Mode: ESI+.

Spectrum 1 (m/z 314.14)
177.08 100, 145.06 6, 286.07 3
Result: Ion formula probably C18H20NO4+. A better scan would help confirm this. Confidence 0.84. Observed at 25.6 min. Energy setting: 35.

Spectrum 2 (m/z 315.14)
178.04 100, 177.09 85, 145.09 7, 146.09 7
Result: Ion formula probably C18H20NO4+. What was isolated is the M+1 isotope of that ion. Confidence 0.68. Observed at 26.1 min. Energy setting: 35.

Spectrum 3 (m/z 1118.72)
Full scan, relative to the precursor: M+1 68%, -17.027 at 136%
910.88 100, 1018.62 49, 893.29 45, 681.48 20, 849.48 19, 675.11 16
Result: Ion formula probably C60H96N9O11+. This ion alone may not settle the call. Observed at 27.7 min. Energy setting: 35.

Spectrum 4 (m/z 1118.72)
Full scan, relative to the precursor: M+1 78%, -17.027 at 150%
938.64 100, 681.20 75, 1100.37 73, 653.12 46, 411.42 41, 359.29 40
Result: Ion formula probably C60H96N9O11+. This ion alone may not settle the call. Observed at 27.6 min. Energy setting: 35.

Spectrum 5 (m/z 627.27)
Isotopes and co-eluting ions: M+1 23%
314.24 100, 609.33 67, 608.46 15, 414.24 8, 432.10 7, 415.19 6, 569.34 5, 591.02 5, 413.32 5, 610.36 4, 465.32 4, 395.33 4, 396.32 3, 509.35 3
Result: Ion formula probably C36H39N2O8+. This ion alone may not settle the call. Observed at 26.2 min. Energy setting: 35.

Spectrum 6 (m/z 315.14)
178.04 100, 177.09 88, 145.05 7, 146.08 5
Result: Ion formula probably C18H20NO4+. What was isolated is the M+1 isotope of that ion. Observed at 26.2 min. Energy setting: 35.

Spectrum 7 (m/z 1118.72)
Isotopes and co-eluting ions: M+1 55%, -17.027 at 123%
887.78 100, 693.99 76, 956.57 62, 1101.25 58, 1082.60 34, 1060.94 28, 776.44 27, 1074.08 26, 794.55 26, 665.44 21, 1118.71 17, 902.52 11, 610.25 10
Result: Ion formula probably C60H96N9O11+. This ion alone may not settle the call. Observed at 27.4 min. Energy setting: 35.

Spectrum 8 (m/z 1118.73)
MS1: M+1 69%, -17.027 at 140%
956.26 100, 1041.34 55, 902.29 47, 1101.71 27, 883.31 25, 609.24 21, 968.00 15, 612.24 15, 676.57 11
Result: Ion formula probably C60H96N9O11+. This ion alone may not settle the call. Observed at 27.0 min. Energy setting: 35.

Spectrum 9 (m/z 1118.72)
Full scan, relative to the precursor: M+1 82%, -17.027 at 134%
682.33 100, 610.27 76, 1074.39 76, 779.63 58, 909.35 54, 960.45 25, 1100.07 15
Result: Ion formula probably C60H96N9O11+. This ion alone may not settle the call. Observed at 27.6 min. Energy setting: 35.

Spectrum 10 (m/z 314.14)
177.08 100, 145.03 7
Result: Ion formula probably C18H20NO4+. Confidence 0.66. Observed at 25.5 min. Energy setting: 35.

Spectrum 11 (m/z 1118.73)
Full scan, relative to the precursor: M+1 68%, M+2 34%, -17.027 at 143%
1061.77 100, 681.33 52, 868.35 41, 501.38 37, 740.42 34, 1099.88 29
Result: Ion formula probably C60H96N9O11+. This ion alone may not settle the call. Observed at 27.8 min. Energy setting: 35.

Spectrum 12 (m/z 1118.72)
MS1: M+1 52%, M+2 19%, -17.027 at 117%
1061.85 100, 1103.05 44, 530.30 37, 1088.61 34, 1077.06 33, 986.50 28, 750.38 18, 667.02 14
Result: Ion formula probably C60H96N9O11+. This ion alone may not settle the call. Observed at 26.7 min. Energy setting: 35.

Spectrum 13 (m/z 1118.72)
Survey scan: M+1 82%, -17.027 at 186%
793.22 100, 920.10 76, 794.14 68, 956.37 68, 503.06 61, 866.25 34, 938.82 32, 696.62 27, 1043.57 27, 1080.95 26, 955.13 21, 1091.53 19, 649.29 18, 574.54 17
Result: Ion formula probably C60H96N9O11+. This ion alone may not settle the call. Observed at 26.9 min. Energy setting: 35.

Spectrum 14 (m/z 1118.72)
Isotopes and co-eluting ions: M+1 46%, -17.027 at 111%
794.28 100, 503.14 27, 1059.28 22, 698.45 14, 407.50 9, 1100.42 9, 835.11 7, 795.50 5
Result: Ion formula probably C60H96N9O11+. This ion alone may not settle the call. Observed at 27.7 min. Energy setting: 35.

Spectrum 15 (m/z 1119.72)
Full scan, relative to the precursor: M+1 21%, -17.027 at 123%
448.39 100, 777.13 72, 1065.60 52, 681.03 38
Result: Ion formula probably C60H95N8O12+. This ion alone may not settle the call. Observed at 26.6 min. Energy setting: 35.

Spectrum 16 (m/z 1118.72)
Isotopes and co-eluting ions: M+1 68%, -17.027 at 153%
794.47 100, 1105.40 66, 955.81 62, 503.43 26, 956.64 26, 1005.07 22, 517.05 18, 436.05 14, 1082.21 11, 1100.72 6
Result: Ion formula probably C60H96N9O11+. This ion alone may not settle the call. Confidence 0.67. Observed at 27.4 min. Energy setting: 35.

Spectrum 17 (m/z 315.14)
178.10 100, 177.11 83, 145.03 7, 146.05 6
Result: Ion formula probably C18H20NO4+. What was isolated is the M+1 isotope of that ion. Confidence 0.74. Observed at 26.3 min. Energy setting: 35.

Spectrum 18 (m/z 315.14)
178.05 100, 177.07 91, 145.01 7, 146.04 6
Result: Ion formula probably C18H20NO4+. What was isolated is the M+1 isotope of that ion. Observed at 26.2 min. Energy setting: 35.

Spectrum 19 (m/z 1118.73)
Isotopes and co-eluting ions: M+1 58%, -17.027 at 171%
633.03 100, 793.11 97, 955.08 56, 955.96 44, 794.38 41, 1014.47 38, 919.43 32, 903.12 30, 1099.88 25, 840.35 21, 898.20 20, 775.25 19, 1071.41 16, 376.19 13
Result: Ion formula probably C60H96N9O11+. This ion alone may not settle the call. Observed at 26.9 min. Energy setting: 35.

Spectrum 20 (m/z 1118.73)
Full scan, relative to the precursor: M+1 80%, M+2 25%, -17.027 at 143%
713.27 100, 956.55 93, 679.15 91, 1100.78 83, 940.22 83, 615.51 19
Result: Ion formula probably C60H96N9O11+. This ion alone may not settle the call. Observed at 26.7 min. Energy setting: 35.

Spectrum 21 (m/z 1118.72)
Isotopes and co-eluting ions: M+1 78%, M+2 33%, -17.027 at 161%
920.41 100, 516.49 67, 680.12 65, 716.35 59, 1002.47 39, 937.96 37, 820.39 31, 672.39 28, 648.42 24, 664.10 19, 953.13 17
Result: Ion formula probably C60H96N9O11+. This ion alone may not settle the call. Observed at 27.5 min. Energy setting: 35.

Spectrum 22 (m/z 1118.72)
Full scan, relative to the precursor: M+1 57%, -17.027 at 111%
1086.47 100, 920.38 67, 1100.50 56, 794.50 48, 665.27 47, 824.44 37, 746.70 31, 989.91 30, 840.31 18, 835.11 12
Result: Ion formula probably C60H96N9O11+. This ion alone may not settle the call. Observed at 26.9 min. Energy setting: 35.

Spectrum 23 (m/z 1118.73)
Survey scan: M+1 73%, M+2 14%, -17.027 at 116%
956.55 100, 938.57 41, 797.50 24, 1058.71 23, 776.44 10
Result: Ion formula probably C60H96N9O11+. This ion alone may not settle the call. Confidence 0.67. Observed at 27.5 min. Energy setting: 35.

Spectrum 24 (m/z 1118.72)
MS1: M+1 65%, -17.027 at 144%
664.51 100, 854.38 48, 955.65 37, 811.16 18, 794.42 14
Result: Tentatively Aureobasidin A, CCC(C)C1NC(=O)C2CCCN2C(=O)C(Cc2ccccc2)N(C)C(=O)C(Cc2ccccc2)NC(=O)C(C(C)C)N(C)C(=O)C(C(C)CC)OC(=O)C(C(C)(C)O)N(C)C(=O)C(CC(C)C)NC(=O)C(C(C)C)N(C)C1=O or a related isomer (C60H92N8O11, [M+NH4]+). This ion alone may not settle the call. Confidence 0.50. Observed at 26.8 min. Energy setting: 35.

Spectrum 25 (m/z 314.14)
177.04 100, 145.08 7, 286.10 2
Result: Ion formula probably C18H20NO4+. A better scan would help confirm this. Observed at 26.4 min. Energy setting: 35.

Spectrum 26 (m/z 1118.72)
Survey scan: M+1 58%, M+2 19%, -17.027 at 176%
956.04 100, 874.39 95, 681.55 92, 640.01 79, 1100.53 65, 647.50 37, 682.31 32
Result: Ion formula probably C60H96N9O11+. This ion alone may not settle the call. Observed at 27.7 min. Energy setting: 35.

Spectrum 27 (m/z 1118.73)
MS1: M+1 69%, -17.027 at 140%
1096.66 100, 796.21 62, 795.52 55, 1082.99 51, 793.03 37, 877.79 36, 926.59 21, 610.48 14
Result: Ion formula probably C60H96N9O11+. This ion alone may not settle the call. Observed at 27.0 min. Energy setting: 35.

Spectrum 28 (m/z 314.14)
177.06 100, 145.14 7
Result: Tentatively feruloyltyramine, COc1cc(C=CC(=O)NCCc2ccc(O)cc2)ccc1O or a related isomer (C18H19NO4, [M+H]+). Confidence 0.67. Observed at 25.6 min. Energy setting: 35.
Structure candidates for C18H19NO4 [M+H]+, most likely first: feruloyltyramine, COc1cc(C=CC(=O)NCCc2ccc(O)cc2)ccc1O: 0.07 | COc1ccc(C=CC(=O)NCCc2ccc(O)cc2)cc1O: 0.06 | other: 0.87

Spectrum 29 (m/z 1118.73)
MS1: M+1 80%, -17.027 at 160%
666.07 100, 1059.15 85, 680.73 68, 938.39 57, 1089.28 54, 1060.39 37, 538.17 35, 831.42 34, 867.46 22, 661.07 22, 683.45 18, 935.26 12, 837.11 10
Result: Ion formula probably C60H96N9O11+. This ion alone may not settle the call. Observed at 26.8 min. Energy setting: 35.

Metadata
Organisms in the study include: Solanum lycopersicum, Solanum peruvianum, Solanum pennellii, Solanum galapagense
Instrument: LTQ-FT (Thermo Fisher Scientific)
Sample metadata: cultivar: LA0372; organism: Solanum peruvianum; tissue: fruit
Data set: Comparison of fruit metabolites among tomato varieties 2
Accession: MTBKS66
